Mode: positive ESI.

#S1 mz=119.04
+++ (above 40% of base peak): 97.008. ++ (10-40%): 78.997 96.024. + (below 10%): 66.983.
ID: Likely aluminium adduct ion: AlC2H8N2O2+. Confidence 0.83. Retention 21.3 min.

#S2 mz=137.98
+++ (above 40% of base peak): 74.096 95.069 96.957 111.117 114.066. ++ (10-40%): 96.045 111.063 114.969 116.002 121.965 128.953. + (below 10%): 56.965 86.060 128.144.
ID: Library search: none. No formula scored well. Retention 21.6 min.

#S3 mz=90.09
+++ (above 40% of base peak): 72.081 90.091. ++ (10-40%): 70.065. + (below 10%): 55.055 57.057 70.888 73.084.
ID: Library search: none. No formula scored well. By mass alone: 72.081 C4H10N+. Retention 21.6 min.

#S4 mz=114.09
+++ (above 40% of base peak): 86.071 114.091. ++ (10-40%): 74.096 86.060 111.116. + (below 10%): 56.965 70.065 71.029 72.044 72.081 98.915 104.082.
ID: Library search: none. No formula scored well. By mass alone: 86.071 C3H8N3+, 86.060 C4H8NO+, 74.096 C4H12N+, 72.081 C4H10N+, 72.044 C3H6NO+, 70.065 C4H8N+. Retention 22.0 min.

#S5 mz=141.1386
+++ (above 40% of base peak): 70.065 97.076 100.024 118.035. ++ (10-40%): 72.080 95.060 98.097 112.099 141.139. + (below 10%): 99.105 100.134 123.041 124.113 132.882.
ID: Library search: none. No formula scored well. By mass alone: 98.097 C6H12N+, 97.076 C5H9N2+, 72.080 C4H10N+, 70.065 C4H8N+. Commonly read as 70.065 (proline immonium), though other structures fit. Retention 22.2 min.

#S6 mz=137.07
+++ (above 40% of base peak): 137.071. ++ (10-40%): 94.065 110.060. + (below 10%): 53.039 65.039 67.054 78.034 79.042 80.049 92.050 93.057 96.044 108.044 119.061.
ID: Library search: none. No formula scored well. By mass alone: 110.060 C6H8NO+, 96.044 C5H6NO+, 94.065 C6H8N+, 92.050 C6H6N+, 65.039 C5H5+, 53.039 C4H5+. Retention 22.2 min.

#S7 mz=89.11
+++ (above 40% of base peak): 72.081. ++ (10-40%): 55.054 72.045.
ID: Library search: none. No formula scored well. Retention 22.3 min.

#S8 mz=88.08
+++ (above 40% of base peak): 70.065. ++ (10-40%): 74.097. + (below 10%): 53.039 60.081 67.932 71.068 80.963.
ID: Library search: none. No formula scored well. Retention 22.3 min.

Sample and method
Source: Homo sapiens
Mass spectrometer: Q Exactive
Extract: chloroform/methanol/water (1:3:1)
Method: pHILIC, Q Exactive, positive mode MS/MS
Smoking: NonSmoker
Clinical group: resistant hypertension patients
Material: urine
Dataset: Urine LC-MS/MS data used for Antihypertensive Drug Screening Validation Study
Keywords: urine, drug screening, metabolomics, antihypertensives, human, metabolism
